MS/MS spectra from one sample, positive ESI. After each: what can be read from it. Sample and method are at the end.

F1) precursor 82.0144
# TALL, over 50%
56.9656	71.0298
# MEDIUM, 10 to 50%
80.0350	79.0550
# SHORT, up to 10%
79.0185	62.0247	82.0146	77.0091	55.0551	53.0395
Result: No confident formula. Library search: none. The spectrum may be mixed. RT = 17.8 min Energy setting: 55.

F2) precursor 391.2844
# TALL, over 50%
149.0235 [C8H5O3+]
# MEDIUM, 10 to 50%
73.9978	304.8783
# SHORT, up to 10%
71.0181	387.1201	84.9603	70.9852	83.0314	127.8570	87.9176
Result: Tentatively Dioctyl Phthalate, CCCCCCCCOC(=O)c1ccccc1C(=O)OCCCCCCCC or a related isomer (C24H38O4, [M+H]+). Class: Benzene and substituted derivatives. Estimated probability 0.60. RT = 17.8 min Energy setting: 55.
Structure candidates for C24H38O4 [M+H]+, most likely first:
- Dioctyl Phthalate, CCCCCCCCOC(=O)c1ccccc1C(=O)OCCCCCCCC (8%)
- 2-O-octan-3-yl 1-O-octyl benzene-1,2-dicarboxylate, CCCCCCCCOC(=O)c1ccccc1C(=O)OC(CC)CCCCC (8%)
- 2-hexadecoxycarbonylbenzoic acid, CCCCCCCCCCCCCCCCOC(=O)c1ccccc1C(=O)O (4%)
- not listed (80%)

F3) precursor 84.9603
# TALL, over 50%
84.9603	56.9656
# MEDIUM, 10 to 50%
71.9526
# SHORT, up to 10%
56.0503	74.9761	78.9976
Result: Likely inorganic or metal-containing ion. Estimated probability 0.80. RT = 17.8 min Energy setting: 55.

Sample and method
Sample origin: Bacteroides thetaiotaomicron
MS platform: Thermo Q-Exactive HF
Time: 24 h
Method: Fmoc-derivatization-LC-HRMS
Treatment: 13C-labelled inulin tracer
Strain: ATCC 29148
Material: microbial cells
Sample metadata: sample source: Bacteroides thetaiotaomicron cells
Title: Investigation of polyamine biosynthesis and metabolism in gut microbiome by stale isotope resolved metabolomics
